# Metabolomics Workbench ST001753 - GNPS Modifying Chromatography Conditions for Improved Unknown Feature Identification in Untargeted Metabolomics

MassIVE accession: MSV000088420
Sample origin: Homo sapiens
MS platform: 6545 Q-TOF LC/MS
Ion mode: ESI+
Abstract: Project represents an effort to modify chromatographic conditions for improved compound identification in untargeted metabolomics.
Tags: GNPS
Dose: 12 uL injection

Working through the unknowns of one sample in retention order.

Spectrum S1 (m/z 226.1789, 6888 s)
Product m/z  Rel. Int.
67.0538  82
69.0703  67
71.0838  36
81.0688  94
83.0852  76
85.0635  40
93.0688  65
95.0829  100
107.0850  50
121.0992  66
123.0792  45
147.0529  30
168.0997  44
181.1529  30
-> C13H24NO2+; most likely C13H23NO2 as [M+H]+. No structure assigned. Estimated probability 0.76.
Peaks:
  67.0538 C5H7+ (loss of C8H17NO2)
  69.0703 C5H9+ (loss of C8H15NO2)
  81.0688 C6H9+ (loss of C7H15NO2)
  83.0852 C6H11+ (loss of C7H13NO2)
  85.0635 C5H9O+ (loss of C8H15NO)
  93.0688 C7H9+ (loss of C6H15NO2)
  107.0850 C8H11+ (loss of C5H13NO2)
  123.0792 C8H11O+ (loss of C5H13NO)

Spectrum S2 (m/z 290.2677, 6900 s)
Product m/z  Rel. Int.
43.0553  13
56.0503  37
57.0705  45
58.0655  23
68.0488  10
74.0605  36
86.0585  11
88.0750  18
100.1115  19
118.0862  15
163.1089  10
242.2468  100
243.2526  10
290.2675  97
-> [M+H]+ of C16H35NO3; a weak lead is N,N-bis(2-hydroxyethyl)dodecan-1-amine oxide, CCCCCCCCCCCC[N+]([O-])(CCO)CCO or something close to it. Estimated probability 0.51.
Possible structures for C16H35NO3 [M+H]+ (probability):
  N,N-bis(2-hydroxyethyl)dodecan-1-amine oxide, CCCCCCCCCCCC[N+]([O-])(CCO)CCO: 0.30
  none of these: 0.70
Peaks:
  43.0553 C3H7+
  56.0503 C3H6N+
  57.0705 C4H9+
  58.0655 C3H8N+
  68.0488 C4H6N+
  74.0605 C3H8NO+
  88.0750 C4H10NO+
  100.1115 C6H14N+ (loss of C10H22O3)
  118.0862 C5H12NO2+ (loss of C11H24O)
  242.2468 C15H32NO+ (loss of CH4O2)
  290.2675 C16H36NO3+ precursor

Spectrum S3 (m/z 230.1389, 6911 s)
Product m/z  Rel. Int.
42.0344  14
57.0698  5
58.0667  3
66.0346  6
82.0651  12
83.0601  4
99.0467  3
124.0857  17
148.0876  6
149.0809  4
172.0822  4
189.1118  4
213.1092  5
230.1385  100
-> Tentative composition C12H16N5+. Estimated probability 0.67.
Peaks:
  42.0344 C2H4N+ (loss of C10H12N4)
  57.0698 C4H9+ (loss of C8H7N5)
  66.0346 C4H4N+ (loss of C8H12N4)
  82.0651 C5H8N+ (loss of C7H8N4)
  83.0601 C4H7N2+ (loss of C8H9N3)
  124.0857 C6H10N3+ (loss of C6H6N2)
  148.0876 C8H10N3+ (loss of C4H6N2)
  149.0809 C7H9N4+ (loss of C5H7N)
  230.1385 C12H16N5+ precursor

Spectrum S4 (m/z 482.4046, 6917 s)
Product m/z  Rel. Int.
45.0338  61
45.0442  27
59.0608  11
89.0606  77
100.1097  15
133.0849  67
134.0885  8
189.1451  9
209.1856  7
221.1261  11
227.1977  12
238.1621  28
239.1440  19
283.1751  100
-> C25H56NO7+; most likely C25H52O7 as [M+NH4]+. No structure assigned. Estimated probability 0.82.
Possible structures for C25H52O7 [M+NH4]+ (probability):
  CCCCCCCCCCCCCOCCOCCOCCOCCOCCOCCO: 0.12
  CCCCCCCCCCCC(C)OCCOCCOCCOCCOCCOCCO (in silico): 0.07
  none of these: 0.81
Peaks:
  45.0338 C2H5O+
  283.1751 C12H27O7+ (loss of C13H29N)

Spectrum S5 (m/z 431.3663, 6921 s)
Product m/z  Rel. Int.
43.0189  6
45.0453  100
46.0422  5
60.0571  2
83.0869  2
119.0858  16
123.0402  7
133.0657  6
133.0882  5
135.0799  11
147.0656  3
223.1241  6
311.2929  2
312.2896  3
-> Low-mass fragments fit 119.0858 C9H11+, 43.0189 C2H3O+. No confident formula. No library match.

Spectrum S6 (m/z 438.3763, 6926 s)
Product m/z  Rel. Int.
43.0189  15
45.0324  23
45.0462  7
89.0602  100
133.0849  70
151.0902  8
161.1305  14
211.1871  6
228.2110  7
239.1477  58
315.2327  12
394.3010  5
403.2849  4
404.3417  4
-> [M+NH4]+ of C23H48O6; a weak lead is 2-[2-[2-[2-(2-tridecoxyethoxy)ethoxy]ethoxy]ethoxy]ethanol, CCCCCCCCCCCCCOCCOCCOCCOCCOCCO or something close to it. Likely class: Organooxygen compounds. Estimated probability 0.51.
Possible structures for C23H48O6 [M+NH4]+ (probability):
  2-[2-[2-[2-(2-tridecoxyethoxy)ethoxy]ethoxy]ethoxy]ethanol, CCCCCCCCCCCCCOCCOCCOCCOCCOCCO: 0.18
  CCCCCCCCCCCC(C)OCCOCCOCCOCCOCCO (in silico): 0.05
  none of these: 0.77
Peaks:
  43.0189 C2H3O+
  45.0324 C2H5O+
  239.1477 C10H23O6+ (loss of C13H29N)

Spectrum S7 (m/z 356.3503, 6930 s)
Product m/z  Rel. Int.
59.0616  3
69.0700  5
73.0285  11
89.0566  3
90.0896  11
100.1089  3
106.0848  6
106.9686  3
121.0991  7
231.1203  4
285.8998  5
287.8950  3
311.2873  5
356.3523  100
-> Tentative composition C22H46NO2+.

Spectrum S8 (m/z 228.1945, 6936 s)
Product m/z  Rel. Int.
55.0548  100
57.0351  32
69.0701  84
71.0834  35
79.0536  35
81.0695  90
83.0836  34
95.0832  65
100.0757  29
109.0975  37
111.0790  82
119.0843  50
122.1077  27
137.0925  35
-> C13H26NO2+; most likely C13H25NO2 as [M+H]+. No structure assigned. Estimated probability 0.87.
Possible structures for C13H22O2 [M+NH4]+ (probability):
  Neryl propionate, CCC(=O)OCC=C(C)CCC=C(C)C: 0.07
  CC(O)CC1OCC2=C1C(C)(C)CCC2: 0.03
  none of these: 0.90
Peaks:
  55.0548 C4H7+ (loss of C9H19NO2)
  69.0701 C5H9+ (loss of C8H17NO2)
  79.0536 C6H7+ (loss of C7H19NO2)
  81.0695 C6H9+ (loss of C7H17NO2)
  100.0757 C5H10NO+ (loss of C8H16O)
  119.0843 C9H11+ (loss of C4H15NO2)

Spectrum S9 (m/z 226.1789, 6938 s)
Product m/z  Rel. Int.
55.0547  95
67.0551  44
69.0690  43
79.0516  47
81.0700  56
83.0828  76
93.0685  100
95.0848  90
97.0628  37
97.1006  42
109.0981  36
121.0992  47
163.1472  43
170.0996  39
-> Composition C13H24NO2+; not identified further. Estimated probability 0.92.
Peaks:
  55.0547 C4H7+ (loss of C9H17NO2)
  67.0551 C5H7+ (loss of C8H17NO2)
  69.0690 C5H9+ (loss of C8H15NO2)
  81.0700 C6H9+ (loss of C7H15NO2)
  95.0848 C7H11+ (loss of C6H13NO2)
  97.1006 C7H13+ (loss of C6H11NO2)
  163.1472 C12H19+ (loss of CH5NO2)

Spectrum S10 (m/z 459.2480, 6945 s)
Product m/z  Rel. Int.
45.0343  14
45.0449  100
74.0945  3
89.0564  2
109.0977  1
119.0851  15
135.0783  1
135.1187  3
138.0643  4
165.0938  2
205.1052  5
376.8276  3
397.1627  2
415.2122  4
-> Low-mass fragments fit 119.0851 C9H11+, 45.0343 C2H5O+. No confident formula. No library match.

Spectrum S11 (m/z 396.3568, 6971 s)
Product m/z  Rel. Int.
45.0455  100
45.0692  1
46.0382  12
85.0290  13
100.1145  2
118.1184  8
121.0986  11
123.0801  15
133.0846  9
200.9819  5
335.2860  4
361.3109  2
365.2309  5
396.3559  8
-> Low-mass fragments fit 85.0290 C4H5O2+. Ranked ion formulas (unconfirmed): C23H46N3O2+ 0.32. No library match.

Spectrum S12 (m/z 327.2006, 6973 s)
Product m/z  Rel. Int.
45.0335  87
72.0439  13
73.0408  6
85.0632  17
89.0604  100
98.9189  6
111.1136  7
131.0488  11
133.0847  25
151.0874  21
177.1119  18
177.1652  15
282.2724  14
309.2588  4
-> Likely heptaethylene glycol, OCCOCCOCCOCCOCCOCCOCCO (C14H30O8, [M+H]+). Likely class: Organooxygen compounds. A better scan would help confirm this. Estimated probability 0.82.
Possible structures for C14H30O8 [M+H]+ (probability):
  heptaethylene glycol, OCCOCCOCCOCCOCCOCCOCCO: 0.82
  none of these: 0.18
Peaks:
  45.0335 C2H5O+
  89.0604 C4H9O2+ (*CCOCCO)
  131.0488 C9H7O+ (loss of C5H24O7)
  133.0847 C6H13O3+ (*CCOCCOCCO)
  177.1119 C8H17O4+ (*CCOCCOCCOCCO)

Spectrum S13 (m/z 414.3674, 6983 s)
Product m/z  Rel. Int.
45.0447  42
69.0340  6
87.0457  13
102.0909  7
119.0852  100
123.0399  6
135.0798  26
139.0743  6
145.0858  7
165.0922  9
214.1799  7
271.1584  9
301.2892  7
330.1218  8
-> Low-mass fragments fit 119.0852 C9H11+, 69.0340 C4H5O+. Ranked ion formulas (unconfirmed): C23H48N3O3+ 0.19. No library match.

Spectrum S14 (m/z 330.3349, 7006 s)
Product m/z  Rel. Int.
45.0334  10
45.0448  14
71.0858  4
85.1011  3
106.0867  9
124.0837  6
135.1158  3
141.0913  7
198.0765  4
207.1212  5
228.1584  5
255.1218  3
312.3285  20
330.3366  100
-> Composition C20H44NO2+; not identified further.

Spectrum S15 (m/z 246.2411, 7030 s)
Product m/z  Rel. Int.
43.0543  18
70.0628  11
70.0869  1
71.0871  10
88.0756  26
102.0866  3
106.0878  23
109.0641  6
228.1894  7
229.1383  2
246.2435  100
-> Tentative composition C14H32NO2+. A better scan would help confirm this.

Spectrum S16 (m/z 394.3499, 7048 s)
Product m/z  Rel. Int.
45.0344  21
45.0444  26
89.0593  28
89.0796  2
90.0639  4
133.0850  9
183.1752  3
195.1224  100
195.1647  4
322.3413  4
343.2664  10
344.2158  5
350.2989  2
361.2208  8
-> C21H48NO5+; most likely C21H44O5 as [M+NH4]+. No structure assigned. Likely class: Organooxygen compounds. A better scan would help confirm this. Estimated probability 0.86.
Possible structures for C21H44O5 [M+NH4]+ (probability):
  2-[2-[2-(2-tridecoxyethoxy)ethoxy]ethoxy]ethanol, CCCCCCCCCCCCCOCCOCCOCCOCCO: 0.10
  2-[2-[2-(2-tridecan-7-yloxyethoxy)ethoxy]ethoxy]ethanol, CCCCCCC(CCCCCC)OCCOCCOCCOCCO: 0.05
  CCCCCCCCCCCC(C)OCCOCCOCCOCCO (in silico): 0.04
  none of these: 0.81
Peaks:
  45.0344 C2H5O+
  195.1224 C8H19O5+ (loss of C13H29N)

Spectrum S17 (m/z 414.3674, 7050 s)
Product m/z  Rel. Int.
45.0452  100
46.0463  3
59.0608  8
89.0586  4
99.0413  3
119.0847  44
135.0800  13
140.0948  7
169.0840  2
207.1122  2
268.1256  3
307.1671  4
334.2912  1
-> Ranked ion formulas (unconfirmed): C23H48N3O3+ 0.58. If right, neutral C23H47N3O3, [M+H]+. If C23H48N3O3+: fragment formulas: 135.0800 C9H11O+, 119.0847 C9H11+, 59.0608 C2H7N2+. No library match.

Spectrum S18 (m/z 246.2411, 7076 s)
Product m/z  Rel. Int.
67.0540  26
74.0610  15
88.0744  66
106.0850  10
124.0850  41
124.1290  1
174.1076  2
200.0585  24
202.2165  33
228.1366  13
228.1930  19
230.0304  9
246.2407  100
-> Tentative composition C14H32NO2+. Estimated probability 0.76.
Possible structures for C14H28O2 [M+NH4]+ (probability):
  Myristic acid, CCCCCCCCCCCCCC(=O)O: 0.30
  none of these: 0.70
Peaks:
  67.0540 C5H7+ (loss of C9H25NO2)
  74.0610 C3H8NO+ (loss of C11H24O)
  88.0744 C4H10NO+ (loss of C10H22O)
  106.0850 C4H12NO2+ (loss of C10H20)
  202.2165 C12H28NO+ (loss of C2H4O)
  246.2407 C14H32NO2+ precursor

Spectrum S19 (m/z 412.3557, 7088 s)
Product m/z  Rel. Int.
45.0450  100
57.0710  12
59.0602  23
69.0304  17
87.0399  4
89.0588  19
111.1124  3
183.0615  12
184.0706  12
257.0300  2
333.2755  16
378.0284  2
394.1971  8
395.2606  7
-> Low-mass fragments fit 89.0588 C4H9O2+, 59.0602 C2H7N2+, 57.0710 C4H9+. Possible markers: 89.0588 (polyethylene glycol unit). No confident formula. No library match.

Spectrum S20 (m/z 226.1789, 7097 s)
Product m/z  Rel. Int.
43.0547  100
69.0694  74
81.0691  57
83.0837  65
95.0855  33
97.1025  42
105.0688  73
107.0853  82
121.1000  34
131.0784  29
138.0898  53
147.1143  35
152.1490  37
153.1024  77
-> Tentative composition C13H24NO2+. Estimated probability 0.60.
Peaks:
  43.0547 C3H7+ (loss of C10H17NO2)
  69.0694 C5H9+ (loss of C8H15NO2)
  81.0691 C6H9+ (loss of C7H15NO2)
  95.0855 C7H11+ (loss of C6H13NO2)
  105.0688 C8H9+ (loss of C5H15NO2)
  107.0853 C8H11+ (loss of C5H13NO2)
  121.1000 C9H13+ (loss of C4H11NO2)

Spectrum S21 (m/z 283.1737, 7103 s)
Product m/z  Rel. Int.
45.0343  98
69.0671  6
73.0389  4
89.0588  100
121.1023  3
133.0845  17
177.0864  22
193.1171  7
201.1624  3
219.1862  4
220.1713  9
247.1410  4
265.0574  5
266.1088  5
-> Tentative composition C12H27O7+. This ion alone may not settle the call. Estimated probability 0.74.
Peaks:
  45.0343 C2H5O+
  89.0588 C4H9O2+ (loss of C8H18O5)
  133.0845 C6H13O3+ (loss of C6H14O4)

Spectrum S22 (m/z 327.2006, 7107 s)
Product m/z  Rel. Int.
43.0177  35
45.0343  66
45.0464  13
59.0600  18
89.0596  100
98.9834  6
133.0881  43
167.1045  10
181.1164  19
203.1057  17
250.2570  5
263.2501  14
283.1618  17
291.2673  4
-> Likely heptaethylene glycol, OCCOCCOCCOCCOCCOCCOCCO (C14H30O8, [M+H]+). Likely class: Organooxygen compounds. A better scan would help confirm this. Estimated probability 0.87.
Possible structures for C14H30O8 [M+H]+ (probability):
  heptaethylene glycol, OCCOCCOCCOCCOCCOCCOCCO: 0.87
  none of these: 0.13
Peaks:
  43.0177 C2H3O+
  45.0343 C2H5O+
  89.0596 C4H9O2+ (*CCOCCO)

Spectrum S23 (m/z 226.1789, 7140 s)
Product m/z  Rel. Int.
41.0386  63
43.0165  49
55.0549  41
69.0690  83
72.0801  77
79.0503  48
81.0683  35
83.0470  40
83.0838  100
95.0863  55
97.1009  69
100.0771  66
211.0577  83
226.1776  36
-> Composition C13H24NO2+; not identified further. A better scan would help confirm this.

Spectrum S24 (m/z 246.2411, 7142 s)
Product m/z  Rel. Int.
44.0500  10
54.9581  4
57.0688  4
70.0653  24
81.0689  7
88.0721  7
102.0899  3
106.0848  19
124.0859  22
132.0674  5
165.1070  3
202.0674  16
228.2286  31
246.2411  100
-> Composition C14H32NO2+; not identified further. A better scan would help confirm this.

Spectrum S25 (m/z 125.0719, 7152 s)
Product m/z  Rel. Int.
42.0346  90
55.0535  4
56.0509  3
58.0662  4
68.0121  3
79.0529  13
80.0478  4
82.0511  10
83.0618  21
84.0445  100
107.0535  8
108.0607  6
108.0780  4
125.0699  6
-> Precursor loses C2H2O to 83.0618. Low-mass fragments fit 84.0445 C4H6NO+, 42.0346 C2H4N+. Possible markers: 84.0445 (glutamate or glutamine fragment). No confident formula. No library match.

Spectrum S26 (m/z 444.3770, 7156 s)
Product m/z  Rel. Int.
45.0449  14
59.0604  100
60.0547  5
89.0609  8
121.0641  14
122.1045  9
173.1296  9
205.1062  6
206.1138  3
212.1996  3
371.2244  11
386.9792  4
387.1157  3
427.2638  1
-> Low-mass fragments fit 59.0604 C2H7N2+. Ranked ion formulas (unconfirmed): C24H50N3O4+ 0.24. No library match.

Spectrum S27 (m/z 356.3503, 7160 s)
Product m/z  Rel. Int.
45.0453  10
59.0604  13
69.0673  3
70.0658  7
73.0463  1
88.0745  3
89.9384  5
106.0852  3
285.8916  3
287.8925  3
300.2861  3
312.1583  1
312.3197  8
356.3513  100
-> Tentative composition C22H46NO2+. A better scan would help confirm this.

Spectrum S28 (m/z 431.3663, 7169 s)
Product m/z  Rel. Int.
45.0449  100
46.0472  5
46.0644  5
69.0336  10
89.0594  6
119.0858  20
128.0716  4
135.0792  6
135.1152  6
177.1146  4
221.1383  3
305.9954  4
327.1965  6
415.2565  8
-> Low-mass fragments fit 119.0858 C9H11+, 89.0594 C4H9O2+. No confident formula. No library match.

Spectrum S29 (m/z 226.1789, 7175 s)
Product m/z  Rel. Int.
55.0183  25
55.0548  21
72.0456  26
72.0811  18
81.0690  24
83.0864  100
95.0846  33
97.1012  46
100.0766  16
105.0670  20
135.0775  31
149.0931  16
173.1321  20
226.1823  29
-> C13H24NO2+; most likely C13H23NO2 as [M+H]+. No structure assigned. Estimated probability 0.79.
Peaks:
  55.0183 C3H3O+ (loss of C10H21NO)
  55.0548 C4H7+ (loss of C9H17NO2)
  72.0811 C4H10N+ (loss of C9H14O2)
  81.0690 C6H9+ (loss of C7H15NO2)
  83.0864 C6H11+ (loss of C7H13NO2)
  95.0846 C7H11+ (loss of C6H13NO2)
  97.1012 C7H13+ (loss of C6H11NO2)
  100.0766 C5H10NO+ (loss of C8H14O)
  173.1321 C13H17+ (loss of 2 H2O + NH3)
  226.1823 C13H24NO2+ precursor
